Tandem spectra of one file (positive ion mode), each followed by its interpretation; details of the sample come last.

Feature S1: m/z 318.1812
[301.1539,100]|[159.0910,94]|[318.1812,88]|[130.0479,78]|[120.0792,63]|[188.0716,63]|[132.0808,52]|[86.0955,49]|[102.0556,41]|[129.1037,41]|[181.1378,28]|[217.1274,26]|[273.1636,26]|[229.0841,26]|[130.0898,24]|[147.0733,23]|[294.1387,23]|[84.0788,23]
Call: Likely formula C17H23N3O3 ([M+H]+, ion C17H24N3O3+). Retention 164 s.

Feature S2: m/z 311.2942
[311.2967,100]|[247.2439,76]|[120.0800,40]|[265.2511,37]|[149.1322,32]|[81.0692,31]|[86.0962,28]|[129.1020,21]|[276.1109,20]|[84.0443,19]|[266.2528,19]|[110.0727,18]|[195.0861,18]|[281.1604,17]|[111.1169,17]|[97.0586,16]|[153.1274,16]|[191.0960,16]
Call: Small ions: 153.1274 C10H17O+, 111.1169 C8H15+, 86.0962 C5H12N+, 84.0443 C4H6NO+, 81.0692 C6H9+. Possible markers: 86.0962 (leucine or isoleucine immonium), 84.0443 (glutamate or glutamine fragment). No formula scored well. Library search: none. Retention 160 s.

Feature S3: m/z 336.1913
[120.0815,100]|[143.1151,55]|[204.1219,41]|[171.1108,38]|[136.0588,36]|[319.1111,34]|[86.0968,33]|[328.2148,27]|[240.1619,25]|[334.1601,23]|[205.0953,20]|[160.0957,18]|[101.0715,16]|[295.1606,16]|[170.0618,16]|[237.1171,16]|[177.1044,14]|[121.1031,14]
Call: Best ion formula, uncertain: C17H26N3O4+. Much of the strong signal is not assigned to this ion. Retention 169 s.

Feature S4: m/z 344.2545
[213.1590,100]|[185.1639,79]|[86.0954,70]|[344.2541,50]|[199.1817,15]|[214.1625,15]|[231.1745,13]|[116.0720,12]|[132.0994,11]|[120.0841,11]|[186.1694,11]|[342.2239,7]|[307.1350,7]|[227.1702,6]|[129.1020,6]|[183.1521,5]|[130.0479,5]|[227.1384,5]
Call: Likely formula C17H33N3O4 ([M+H]+, ion C17H34N3O4+). This scan alone may not settle the call. (p = 0.75). Retention 172 s.
Possible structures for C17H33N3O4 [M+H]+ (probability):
- Ile-Val-Ile, CCC(C)C(N)C(=O)NC(C(=O)NC(C(=O)O)C(C)CC)C(C)C 15%
- Leu-Val-Ile, CCC(C)C(NC(=O)C(NC(=O)C(N)CC(C)C)C(C)C)C(=O)O 6%
- Leu-Val-Leu, CC(C)CC(N)C(=O)NC(C(=O)NC(CC(C)C)C(=O)O)C(C)C 4%
- Val-Ile-Ile, CCC(C)C(NC(=O)C(NC(=O)C(N)C(C)C)C(C)CC)C(=O)O 4%
- Ile-Val-Leu, CCC(C)C(N)C(=O)NC(C(=O)NC(CC(C)C)C(=O)O)C(C)C 4%
- something else 67%
Peak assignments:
- 86.0954 C5H12N+
- 129.1020 C6H13N2O+
- 185.1639 C10H21N2O+
- 213.1590 C11H21N2O2+
- 227.1384 C11H19N2O3+
- 231.1745 C16H23O+
- 344.2541 C17H34N3O4+ precursor

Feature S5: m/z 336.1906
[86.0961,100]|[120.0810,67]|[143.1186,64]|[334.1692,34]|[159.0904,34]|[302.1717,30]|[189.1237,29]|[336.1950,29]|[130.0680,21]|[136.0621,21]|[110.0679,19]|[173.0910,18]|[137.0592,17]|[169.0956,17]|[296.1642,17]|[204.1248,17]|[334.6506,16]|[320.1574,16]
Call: Ion formula C17H26N3O4+; adduct and structure open. This scan alone may not settle the call. Retention 170 s.

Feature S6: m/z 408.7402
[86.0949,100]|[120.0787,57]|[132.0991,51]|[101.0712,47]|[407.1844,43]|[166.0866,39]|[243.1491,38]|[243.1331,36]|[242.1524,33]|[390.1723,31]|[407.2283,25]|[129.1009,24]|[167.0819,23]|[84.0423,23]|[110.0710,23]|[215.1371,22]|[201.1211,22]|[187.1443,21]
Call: Small ions: 167.0819 C8H11N2O2+, 166.0866 C9H12NO2+, 110.0710 C5H8N3+, 101.0712 C4H9N2O+. Possible markers: 110.0710 (histidine immonium). No formula scored well. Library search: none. Retention 168 s.

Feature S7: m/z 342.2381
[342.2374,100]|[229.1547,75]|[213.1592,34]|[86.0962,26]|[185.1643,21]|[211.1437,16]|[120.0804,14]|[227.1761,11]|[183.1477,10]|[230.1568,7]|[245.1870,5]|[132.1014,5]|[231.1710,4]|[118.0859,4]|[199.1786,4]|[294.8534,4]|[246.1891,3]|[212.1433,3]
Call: Tentatively diprotin A, CCC(C)C(N)C(=O)N1CCCC1C(=O)NC(C(=O)O)C(C)CC or a related isomer (C17H31N3O4, [M+H]+). Class: Carboxylic acids and derivatives. (p = 0.61). Retention 160 s.
Possible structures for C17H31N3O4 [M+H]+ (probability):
- diprotin A, CCC(C)C(N)C(=O)N1CCCC1C(=O)NC(C(=O)O)C(C)CC 16%
- something else 84%
Peak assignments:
- 86.0962 C5H12N+
- 118.0859 C5H12NO2+
- 120.0804 C8H10N+
- 132.1014 C6H14NO2+
- 185.1643 C10H21N2O+
- 211.1437 C11H19N2O2+
- 213.1592 C11H21N2O2+
- 227.1761 C12H23N2O2+
- 229.1547 C11H21N2O3+
- 231.1710 C11H23N2O3+
- 342.2374 C17H32N3O4+ precursor

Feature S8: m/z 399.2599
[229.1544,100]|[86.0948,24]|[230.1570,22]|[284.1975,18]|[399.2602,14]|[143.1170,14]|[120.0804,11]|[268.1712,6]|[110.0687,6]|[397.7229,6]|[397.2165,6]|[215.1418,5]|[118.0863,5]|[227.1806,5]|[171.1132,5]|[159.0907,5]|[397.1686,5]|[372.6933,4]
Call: Likely formula C19H34N4O5 ([M+H]+, ion C19H35N4O5+). This scan alone may not settle the call. (p = 0.76). Retention 170 s.
Possible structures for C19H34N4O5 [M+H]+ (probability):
- CCC(C)C(NC(=O)C1CCCN1C(=O)C(NC(=O)C(C)N)C(C)C)C(=O)O 16%
- something else 84%
Peak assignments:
- 118.0863 C5H12NO2+
- 120.0804 C8H10N+
- 143.1170 C7H15N2O+
- 159.0907 C10H11N2+
- 171.1132 C8H15N2O2+
- 229.1544 C11H21N2O3+
- 284.1975 C14H26N3O3+
- 399.2602 C19H35N4O5+ precursor

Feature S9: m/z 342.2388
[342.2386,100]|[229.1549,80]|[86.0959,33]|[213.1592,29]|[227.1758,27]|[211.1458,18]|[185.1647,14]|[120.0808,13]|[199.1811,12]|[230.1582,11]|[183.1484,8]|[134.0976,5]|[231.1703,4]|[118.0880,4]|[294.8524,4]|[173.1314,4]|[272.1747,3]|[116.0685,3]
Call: Tentatively diprotin A, CCC(C)C(N)C(=O)N1CCCC1C(=O)NC(C(=O)O)C(C)CC or a related isomer (C17H31N3O4, [M+H]+). Class: Carboxylic acids and derivatives. (p = 0.61). Retention 161 s.
Possible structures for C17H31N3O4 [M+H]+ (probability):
- diprotin A, CCC(C)C(N)C(=O)N1CCCC1C(=O)NC(C(=O)O)C(C)CC 16%
- something else 84%
Peak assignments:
- 86.0959 C5H12N+
- 120.0808 C8H10N+
- 173.1314 C13H17+
- 183.1484 C10H19N2O+
- 185.1647 C10H21N2O+
- 199.1811 C11H23N2O+
- 213.1592 C11H21N2O2+
- 227.1758 C12H23N2O2+
- 229.1549 C11H21N2O3+
- 231.1703 C11H23N2O3+
- 342.2386 C17H32N3O4+ precursor

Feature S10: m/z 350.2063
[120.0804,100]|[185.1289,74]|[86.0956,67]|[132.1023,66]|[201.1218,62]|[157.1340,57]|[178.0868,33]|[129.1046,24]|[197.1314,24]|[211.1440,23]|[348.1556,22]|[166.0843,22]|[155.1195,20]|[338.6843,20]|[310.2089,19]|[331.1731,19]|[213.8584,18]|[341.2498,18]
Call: Small ions: 157.1340 C8H17N2O+, 132.1023 C6H14NO2+, 120.0804 C8H10N+. Possible markers: 120.0804 (phenylalanine immonium). No formula scored well. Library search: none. Retention 168 s.

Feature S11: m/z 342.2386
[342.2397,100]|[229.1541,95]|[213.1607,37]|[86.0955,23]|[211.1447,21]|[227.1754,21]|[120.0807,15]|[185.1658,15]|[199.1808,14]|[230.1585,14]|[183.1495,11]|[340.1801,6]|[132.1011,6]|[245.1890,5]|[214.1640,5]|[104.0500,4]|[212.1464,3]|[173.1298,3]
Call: Tentatively diprotin A, CCC(C)C(N)C(=O)N1CCCC1C(=O)NC(C(=O)O)C(C)CC or a related isomer (C17H31N3O4, [M+H]+). (p = 0.61). Retention 162 s.
Possible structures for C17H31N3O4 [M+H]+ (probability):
- diprotin A, CCC(C)C(N)C(=O)N1CCCC1C(=O)NC(C(=O)O)C(C)CC 16%
- something else 84%
Peak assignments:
- 86.0955 C5H12N+
- 120.0807 C8H10N+
- 132.1011 C6H14NO2+
- 183.1495 C10H19N2O+
- 199.1808 C11H23N2O+
- 211.1447 C11H19N2O2+
- 227.1754 C12H23N2O2+
- 229.1541 C11H21N2O3+
- 342.2397 C17H32N3O4+ precursor

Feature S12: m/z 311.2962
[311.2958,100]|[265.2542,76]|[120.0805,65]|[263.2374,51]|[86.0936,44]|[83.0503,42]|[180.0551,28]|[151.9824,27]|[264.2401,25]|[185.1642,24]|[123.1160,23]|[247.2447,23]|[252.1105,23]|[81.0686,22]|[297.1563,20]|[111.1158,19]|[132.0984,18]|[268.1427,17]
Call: Precursor loses C2H6O to 265.2542. No formula scored well. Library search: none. Retention 163 s.

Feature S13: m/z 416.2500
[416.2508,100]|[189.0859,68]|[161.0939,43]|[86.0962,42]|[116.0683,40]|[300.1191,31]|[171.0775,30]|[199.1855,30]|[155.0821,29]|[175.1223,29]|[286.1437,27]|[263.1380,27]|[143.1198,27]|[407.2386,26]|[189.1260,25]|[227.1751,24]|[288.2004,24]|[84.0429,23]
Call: Small ions: 86.0962 C5H12N+. Possible markers: 86.0962 (leucine or isoleucine immonium). No formula scored well. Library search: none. Retention 159 s.

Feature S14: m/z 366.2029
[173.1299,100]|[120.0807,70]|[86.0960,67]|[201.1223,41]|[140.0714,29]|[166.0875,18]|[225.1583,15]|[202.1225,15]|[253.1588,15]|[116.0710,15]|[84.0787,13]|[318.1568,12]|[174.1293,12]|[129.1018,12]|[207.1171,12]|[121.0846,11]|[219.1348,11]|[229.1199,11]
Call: Best ion formula, uncertain: C18H28N3O5+. (p = 0.65). Retention 173 s.
Possible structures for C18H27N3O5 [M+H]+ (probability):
- Ser-Leu-Phe, CC(C)CC(NC(=O)C(N)CO)C(=O)NC(Cc1ccccc1)C(=O)O 21%
- Leu-Ser-Phe, CC(C)CC(N)C(=O)NC(CO)C(=O)NC(Cc1ccccc1)C(=O)O 18%
- Ser-Ile-Phe, CCC(C)C(NC(=O)C(N)CO)C(=O)NC(Cc1ccccc1)C(=O)O 6%
- CC(C)CC(NC(=O)C(O)CN)C(=O)NC(Cc1ccccc1)C(=O)O 3%
- something else 52%
Peak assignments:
- 86.0960 C5H12N+
- 116.0710 C5H10NO2+
- 120.0807 C8H10N+
- 129.1018 C6H13N2O+
- 140.0714 C7H10NO2+
- 201.1223 C9H17N2O3+
- 202.1225 C13H16NO+
- 207.1171 C16H15+
- 229.1199 C13H15N3O+•
- 318.1568 C17H22N2O4+•

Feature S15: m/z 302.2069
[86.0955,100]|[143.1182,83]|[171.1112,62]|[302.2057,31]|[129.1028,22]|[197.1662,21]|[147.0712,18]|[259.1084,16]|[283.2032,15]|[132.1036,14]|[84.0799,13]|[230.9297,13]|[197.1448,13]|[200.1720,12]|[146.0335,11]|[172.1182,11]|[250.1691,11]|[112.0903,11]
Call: Ion formula C14H28N3O4+; adduct and structure open. This scan alone may not settle the call. Retention 161 s.

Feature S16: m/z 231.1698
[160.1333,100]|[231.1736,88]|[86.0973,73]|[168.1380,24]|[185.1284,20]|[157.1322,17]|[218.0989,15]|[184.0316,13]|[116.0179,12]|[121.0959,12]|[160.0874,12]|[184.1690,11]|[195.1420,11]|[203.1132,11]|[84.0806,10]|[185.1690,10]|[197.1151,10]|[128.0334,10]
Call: Precursor loses C2H6O to 185.1284. Small ions: 168.1380 C10H18NO+, 160.1333 C8H18NO2+, 84.0806 C5H10N+. No formula scored well. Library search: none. Retention 159 s.

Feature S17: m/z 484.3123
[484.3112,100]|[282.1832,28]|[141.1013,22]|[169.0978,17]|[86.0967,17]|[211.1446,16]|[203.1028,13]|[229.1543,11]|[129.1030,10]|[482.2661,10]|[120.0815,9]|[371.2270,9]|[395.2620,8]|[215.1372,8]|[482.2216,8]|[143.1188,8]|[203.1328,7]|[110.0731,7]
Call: Best ion formula, uncertain: C23H42N5O6+. (p = 0.58). Retention 161 s.
Possible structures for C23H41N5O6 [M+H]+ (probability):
- CCC(C)C(NC(=O)C(C)NC(=O)C1CCCN1)C(=O)NC(C(=O)NC(C)C(=O)O)C(C)CC (in silico) 11%
- something else 89%
Peak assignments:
- 86.0967 C5H12N+
- 120.0815 C8H10N+
- 129.1030 C6H13N2O+
- 141.1013 C7H13N2O+
- 169.0978 C8H13N2O2+
- 203.1028 C8H15N2O4+
- 211.1446 C11H19N2O2+
- 229.1543 C11H21N2O3+
- 282.1832 C16H26O4+•
- 484.3112 C23H42N5O6+ precursor

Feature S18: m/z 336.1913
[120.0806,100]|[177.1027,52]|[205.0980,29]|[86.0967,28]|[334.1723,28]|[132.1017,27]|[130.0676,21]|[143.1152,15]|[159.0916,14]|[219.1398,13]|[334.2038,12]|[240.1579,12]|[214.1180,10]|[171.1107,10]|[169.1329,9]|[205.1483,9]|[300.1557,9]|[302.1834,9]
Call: Likely formula C17H25N3O4 ([M+H]+, ion C17H26N3O4+). (p = 0.83). Retention 171 s.
Possible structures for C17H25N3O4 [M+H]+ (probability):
- Phe-Gly-Leu, CC(C)CC(NC(=O)CNC(=O)C(N)Cc1ccccc1)C(=O)O 15%
- Gly-Phe-Leu, CC(C)CC(NC(=O)C(Cc1ccccc1)NC(=O)CN)C(=O)O 10%
- Leu-Gly-Phe, CC(C)CC(N)C(=O)NCC(=O)NC(Cc1ccccc1)C(=O)O 9%
- Gly-Leu-Phe, CC(C)CC(NC(=O)CN)C(=O)NC(Cc1ccccc1)C(=O)O 5%
- Phe-Gly-Ile, CCC(C)C(NC(=O)CNC(=O)C(N)Cc1ccccc1)C(=O)O 5%
- something else 56%
Peak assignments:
- 86.0967 C5H12N+
- 120.0806 C8H10N+
- 132.1017 C6H14NO2+
- 159.0916 C10H11N2+
- 169.1329 C9H17N2O+
- 177.1027 C10H13N2O+
- 205.0980 C11H13N2O2+
- 214.1180 C9H16N3O3+

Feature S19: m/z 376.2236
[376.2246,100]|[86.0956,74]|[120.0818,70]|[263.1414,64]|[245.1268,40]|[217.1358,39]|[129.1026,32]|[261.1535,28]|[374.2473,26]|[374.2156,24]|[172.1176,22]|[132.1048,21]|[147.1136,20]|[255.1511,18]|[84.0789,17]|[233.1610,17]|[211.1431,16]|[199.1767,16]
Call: Best ion formula, uncertain: C20H30N3O4+. This scan alone may not settle the call. Retention 173 s.

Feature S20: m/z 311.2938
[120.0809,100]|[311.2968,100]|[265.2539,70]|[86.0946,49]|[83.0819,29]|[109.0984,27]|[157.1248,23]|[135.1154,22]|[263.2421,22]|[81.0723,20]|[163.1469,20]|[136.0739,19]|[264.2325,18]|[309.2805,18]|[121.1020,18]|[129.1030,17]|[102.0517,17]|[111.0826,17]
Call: No formula scored well. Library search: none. Retention 168 s.

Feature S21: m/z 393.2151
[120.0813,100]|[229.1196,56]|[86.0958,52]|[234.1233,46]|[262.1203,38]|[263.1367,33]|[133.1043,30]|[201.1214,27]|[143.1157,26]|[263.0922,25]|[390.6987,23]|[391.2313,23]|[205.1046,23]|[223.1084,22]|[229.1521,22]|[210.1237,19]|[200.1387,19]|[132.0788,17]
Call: Small ions: 120.0813 C8H10N+, 86.0958 C5H12N+. Possible markers: 120.0813 (phenylalanine immonium), 86.0958 (leucine or isoleucine immonium). No formula scored well. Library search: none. Retention 170 s.

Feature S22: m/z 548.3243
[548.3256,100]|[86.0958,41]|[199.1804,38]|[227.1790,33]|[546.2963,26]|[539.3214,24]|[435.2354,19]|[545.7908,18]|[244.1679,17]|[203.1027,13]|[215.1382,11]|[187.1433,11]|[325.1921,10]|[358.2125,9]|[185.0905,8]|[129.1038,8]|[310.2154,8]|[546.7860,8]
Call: Best ion formula, uncertain: C27H50NO8S+. The call may need more than this one scan. Retention 161 s.

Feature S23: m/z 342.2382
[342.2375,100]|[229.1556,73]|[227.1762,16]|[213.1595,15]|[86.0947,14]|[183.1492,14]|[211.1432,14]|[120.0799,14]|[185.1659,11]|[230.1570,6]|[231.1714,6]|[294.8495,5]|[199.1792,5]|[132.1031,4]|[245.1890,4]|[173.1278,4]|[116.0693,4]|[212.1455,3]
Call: Ion formula C17H32N3O4+; adduct and structure open. This scan alone may not settle the call. Retention 159 s.

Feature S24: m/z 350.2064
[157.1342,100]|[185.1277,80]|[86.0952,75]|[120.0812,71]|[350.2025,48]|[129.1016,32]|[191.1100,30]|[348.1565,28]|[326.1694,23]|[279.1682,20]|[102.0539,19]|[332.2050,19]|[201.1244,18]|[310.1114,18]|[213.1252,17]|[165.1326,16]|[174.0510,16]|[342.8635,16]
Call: Best ion formula, uncertain: C18H28N3O4+. Retention 167 s.

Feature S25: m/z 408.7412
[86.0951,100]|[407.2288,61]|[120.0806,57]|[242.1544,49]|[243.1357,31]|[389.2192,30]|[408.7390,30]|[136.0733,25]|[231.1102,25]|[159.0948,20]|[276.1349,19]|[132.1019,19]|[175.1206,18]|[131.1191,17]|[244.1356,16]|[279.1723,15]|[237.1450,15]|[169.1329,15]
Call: Small ions: 132.1019 C6H14NO2+, 120.0806 C8H10N+. Possible markers: 120.0806 (phenylalanine immonium). No formula scored well. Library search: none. Retention 167 s.

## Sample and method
Organism: Mus musculus
Instrument: maXis
Time: 11 months
Treatment: high-fat diet
Extract: ethanol-water (9:1)
Antibiotics: none
Health: HCC
Strain: C57Bl/6
Material: feces
Method: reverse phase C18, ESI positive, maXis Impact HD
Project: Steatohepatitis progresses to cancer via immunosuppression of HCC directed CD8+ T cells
